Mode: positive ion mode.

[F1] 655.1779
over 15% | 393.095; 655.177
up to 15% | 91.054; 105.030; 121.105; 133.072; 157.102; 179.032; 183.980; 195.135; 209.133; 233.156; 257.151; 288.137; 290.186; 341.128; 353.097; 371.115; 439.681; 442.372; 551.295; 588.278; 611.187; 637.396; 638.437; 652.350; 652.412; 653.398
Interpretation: Mass differences fit CO2 to 611.187. By mass alone: 157.102 C12H13+, 91.054 C7H7+. Eluted at 377 s.

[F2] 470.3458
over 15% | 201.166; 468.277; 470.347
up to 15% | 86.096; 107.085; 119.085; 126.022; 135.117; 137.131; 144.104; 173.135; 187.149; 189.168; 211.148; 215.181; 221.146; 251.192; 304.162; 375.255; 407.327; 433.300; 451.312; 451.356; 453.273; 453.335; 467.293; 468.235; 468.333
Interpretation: By mass alone: 135.117 C10H15+, 86.096 C5H12N+. Eluted at 379 s.

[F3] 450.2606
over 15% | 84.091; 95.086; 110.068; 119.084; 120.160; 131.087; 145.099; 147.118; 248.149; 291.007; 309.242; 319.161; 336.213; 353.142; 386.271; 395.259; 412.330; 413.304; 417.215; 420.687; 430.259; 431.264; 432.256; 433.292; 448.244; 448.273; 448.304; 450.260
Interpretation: Ion formula probably C23H41KNO5+. This ion alone may not settle the call. Eluted at 383 s.

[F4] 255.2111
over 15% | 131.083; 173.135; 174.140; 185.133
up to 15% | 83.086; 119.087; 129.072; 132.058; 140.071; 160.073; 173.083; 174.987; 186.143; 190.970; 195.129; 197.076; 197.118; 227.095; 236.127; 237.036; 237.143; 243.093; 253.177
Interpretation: The ion is C19H27+. This scan alone may not settle the call. Much of the strong signal is not assigned to this ion. Eluted at 391 s.

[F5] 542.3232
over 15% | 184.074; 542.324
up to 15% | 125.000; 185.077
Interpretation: The ion is C28H49NO7P+. Class: Glycerophospholipids. Eluted at 399 s.
Peak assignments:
  542.324 C28H49NO7P+ (precursor)
  184.074 C5H15NO4P+
  125.000 C2H6O4P+

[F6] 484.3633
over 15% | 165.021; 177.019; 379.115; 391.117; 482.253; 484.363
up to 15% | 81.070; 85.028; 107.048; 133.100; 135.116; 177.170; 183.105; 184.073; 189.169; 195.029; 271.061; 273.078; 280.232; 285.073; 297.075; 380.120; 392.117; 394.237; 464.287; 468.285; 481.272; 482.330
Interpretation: By mass alone: 85.028 C4H5O2+. Eluted at 402 s.

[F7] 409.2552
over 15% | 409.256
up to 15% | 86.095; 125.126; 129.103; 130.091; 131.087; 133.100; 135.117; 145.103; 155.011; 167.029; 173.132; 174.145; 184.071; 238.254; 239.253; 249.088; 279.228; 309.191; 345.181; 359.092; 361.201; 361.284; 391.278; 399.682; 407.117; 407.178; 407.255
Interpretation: By mass alone: 135.117 C10H15+, 131.087 C10H11+. Eluted at 411 s.

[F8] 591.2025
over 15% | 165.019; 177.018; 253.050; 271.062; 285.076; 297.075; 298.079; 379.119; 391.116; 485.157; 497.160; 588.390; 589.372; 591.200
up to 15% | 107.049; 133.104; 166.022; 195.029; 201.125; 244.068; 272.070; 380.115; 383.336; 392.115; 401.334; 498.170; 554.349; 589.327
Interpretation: Ion formula probably C36H31O8+. Eluted at 416 s.
Peak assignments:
  591.200 C36H31O8+ (precursor)
  497.160 C30H25O7+ loss of C6H6O
  485.157 C29H25O7+
  391.116 C23H19O6+
  379.119 C22H19O6+
  297.075 C17H13O5+
  285.076 C16H13O5+
  271.062 C15H11O5+
  253.050 C15H9O4+
  195.029 C9H7O5+
  177.018 C9H5O4+
  165.019 C8H5O4+
  107.049 C7H7O+

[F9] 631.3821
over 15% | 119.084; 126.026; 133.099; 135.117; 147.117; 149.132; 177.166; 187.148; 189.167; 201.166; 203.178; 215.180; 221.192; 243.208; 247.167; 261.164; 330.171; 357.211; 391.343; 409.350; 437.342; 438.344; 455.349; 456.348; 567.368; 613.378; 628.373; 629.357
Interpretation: Ion formula probably C36H55O9+. Eluted at 417 s.
Peak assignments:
  613.378 C36H53O8+ loss of H2O
  567.368 C35H51O6+ loss of CH2O2 + H2O
  455.349 C30H47O3+
  437.342 C30H45O2+
  409.350 C29H45O+
  391.343 C22H47O5+
  357.211 C15H33O9+
  261.164 C20H21+
  221.192 C15H25O+
  215.180 C16H23+
  203.178 C15H23+
  201.166 C15H21+
  187.148 C14H19+
  149.132 C11H17+
  147.117 C11H15+
  135.117 C10H15+

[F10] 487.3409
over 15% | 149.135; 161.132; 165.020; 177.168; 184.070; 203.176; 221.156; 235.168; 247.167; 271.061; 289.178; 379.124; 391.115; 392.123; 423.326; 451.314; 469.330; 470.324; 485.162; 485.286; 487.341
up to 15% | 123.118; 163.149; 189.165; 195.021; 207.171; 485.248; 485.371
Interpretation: The ion is C30H47O5+. Eluted at 417 s.

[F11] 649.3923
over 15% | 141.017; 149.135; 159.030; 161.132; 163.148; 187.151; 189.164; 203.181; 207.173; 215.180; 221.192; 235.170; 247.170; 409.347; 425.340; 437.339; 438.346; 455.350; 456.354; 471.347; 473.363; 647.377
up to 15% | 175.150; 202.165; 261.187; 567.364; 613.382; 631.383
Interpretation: Ion formula probably C36H57O10+. Eluted at 419 s.
Peak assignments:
  631.383 C36H55O9+ loss of H2O
  567.364 C35H51O6+ loss of CH6O4
  473.363 C30H49O4+
  471.347 C30H47O4+
  455.350 C30H47O3+
  437.339 C30H45O2+
  425.340 C29H45O2+
  409.347 C29H45O+
  261.187 C17H25O2+
  247.170 C16H23O2+
  235.170 C15H23O2+
  215.180 C16H23+
  207.173 C14H23O+
  203.181 C15H23+
  189.164 C14H21+
  175.150 C13H19+
  163.148 C12H19+
  161.132 C12H17+
  159.030 C6H7O5+
  141.017 C6H5O4+

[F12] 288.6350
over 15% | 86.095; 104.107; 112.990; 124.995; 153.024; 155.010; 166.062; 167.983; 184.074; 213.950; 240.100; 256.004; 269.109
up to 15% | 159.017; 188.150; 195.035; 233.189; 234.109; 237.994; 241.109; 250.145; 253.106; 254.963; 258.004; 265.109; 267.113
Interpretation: By mass alone: 86.095 C5H12N+. Eluted at 426 s.

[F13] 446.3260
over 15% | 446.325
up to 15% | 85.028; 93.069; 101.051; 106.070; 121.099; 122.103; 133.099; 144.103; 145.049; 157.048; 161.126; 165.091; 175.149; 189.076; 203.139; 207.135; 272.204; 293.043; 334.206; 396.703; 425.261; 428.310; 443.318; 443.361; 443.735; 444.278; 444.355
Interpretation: Ion formula probably C27H44NO4+. Eluted at 435 s.

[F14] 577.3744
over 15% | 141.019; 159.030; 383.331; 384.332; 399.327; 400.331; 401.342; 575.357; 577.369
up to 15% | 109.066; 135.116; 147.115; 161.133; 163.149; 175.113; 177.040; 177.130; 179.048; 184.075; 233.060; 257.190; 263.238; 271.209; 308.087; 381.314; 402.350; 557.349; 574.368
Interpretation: Ion formula probably C33H53O8+. Eluted at 440 s.
Peak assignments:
  577.369 C33H53O8+ (precursor)
  401.342 C27H45O2+
  399.327 C27H43O2+
  383.331 C27H43O+
  381.314 C27H41O+
  263.238 C18H31O+
  257.190 C18H25O+
  233.060 C16H9O2+
  177.040 C6H9O6+
  175.113 C12H15O+
  163.149 C12H19+
  161.133 C12H17+
  159.030 C6H7O5+
  141.019 C6H5O4+
  135.116 C10H15+
  109.066 C7H9O+

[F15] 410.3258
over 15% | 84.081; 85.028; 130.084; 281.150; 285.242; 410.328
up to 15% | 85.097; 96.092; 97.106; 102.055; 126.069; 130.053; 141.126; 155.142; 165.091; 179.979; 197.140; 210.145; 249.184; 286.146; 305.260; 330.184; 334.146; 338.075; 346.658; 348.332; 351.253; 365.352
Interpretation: Mass differences fit C3H9N to 351.253. Ranked ion formulas (unconfirmed): C24H44NO4+ (45% of fragment height). Under C24H44NO4+: fragment formulas: 351.253 C21H35O4+, 285.242 C17H33O3+, 249.184 C16H25O2+, 165.091 C10H13O2+, 155.142 C10H19O+, 85.028 C4H5O2+. Eluted at 453 s.

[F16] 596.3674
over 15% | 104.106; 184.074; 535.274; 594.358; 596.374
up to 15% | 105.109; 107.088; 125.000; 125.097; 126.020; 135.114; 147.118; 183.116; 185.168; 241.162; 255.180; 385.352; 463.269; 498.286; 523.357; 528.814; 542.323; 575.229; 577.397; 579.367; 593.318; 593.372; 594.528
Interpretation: Tentatively the lipid LPC 24:6 (C32H54NO7P, [M+H]+). This scan alone may not settle the call. Eluted at 470 s.
Peak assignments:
  596.374 C32H55NO7P+ (precursor)
  542.323 C28H49NO7P+ loss of C4H6
  523.357 C30H52O5P+ loss of C2H3NO2
  184.074 C5H15NO4P+
  147.118 C11H15+
  125.097 C8H13O+
  125.000 C2H6O4P+
  104.106 C5H14NO+

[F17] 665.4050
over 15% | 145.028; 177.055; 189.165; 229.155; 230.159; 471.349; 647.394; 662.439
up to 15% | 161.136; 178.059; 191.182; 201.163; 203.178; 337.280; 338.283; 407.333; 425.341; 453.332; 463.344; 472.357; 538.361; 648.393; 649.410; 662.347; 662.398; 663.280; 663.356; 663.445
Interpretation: Ion formula probably C40H57O8+. Eluted at 481 s.
Peak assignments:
  647.394 C40H55O7+ loss of H2O
  471.349 C30H47O4+
  463.344 C28H47O5+
  425.341 C29H45O2+
  407.333 C29H43O+
  203.178 C15H23+
  201.163 C15H21+
  189.165 C14H21+
  177.055 C10H9O3+
  145.028 C9H5O2+

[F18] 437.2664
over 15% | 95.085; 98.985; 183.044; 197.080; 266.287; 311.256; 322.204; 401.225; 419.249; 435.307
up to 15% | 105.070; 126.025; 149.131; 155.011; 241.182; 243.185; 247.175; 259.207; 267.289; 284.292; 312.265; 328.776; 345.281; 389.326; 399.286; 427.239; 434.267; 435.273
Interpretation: Tentatively the lipid LPA 18:1 (C21H41O7P, [M+H]+). Eluted at 481 s.

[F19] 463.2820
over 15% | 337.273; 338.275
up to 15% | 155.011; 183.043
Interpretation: [M+H]+ of C23H43O7P; a weak lead is CCCCCC=CCC=CCCCCCCCC(=O)OCC(O)COP(=O)(O)OCC or something close to it. Class: Glycerophospholipids. Eluted at 492 s.
Candidates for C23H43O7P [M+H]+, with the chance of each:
  CCCCCC=CCC=CCCCCCCCC(=O)OCC(O)COP(=O)(O)OCC (0.41)
  CCCCCC=CCC=CCCCCCCCC(=O)OC(CO)COP(=O)(O)OCC (in silico) (0.05)
  not listed (0.54)
Peak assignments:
  337.273 C21H37O3+
  183.043 C5H12O5P+
  155.011 C3H8O5P+

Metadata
Sample origin: Mus musculus
MS platform: maXis
Study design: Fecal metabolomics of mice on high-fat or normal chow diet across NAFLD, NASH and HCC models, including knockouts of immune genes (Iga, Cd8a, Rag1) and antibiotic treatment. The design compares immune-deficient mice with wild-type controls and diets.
Treatment: high-fat diet
Antibiotics: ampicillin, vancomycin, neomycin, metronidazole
Extract: ethanol-water (9:1)
Health: NASH, obesity, HCC, no IgA, ABX
Material: feces
Genotype: Iga knockout
Time: 11 months
Strain: C57Bl/6
Method: reverse phase C18, ESI positive, maXis Impact HD
Title: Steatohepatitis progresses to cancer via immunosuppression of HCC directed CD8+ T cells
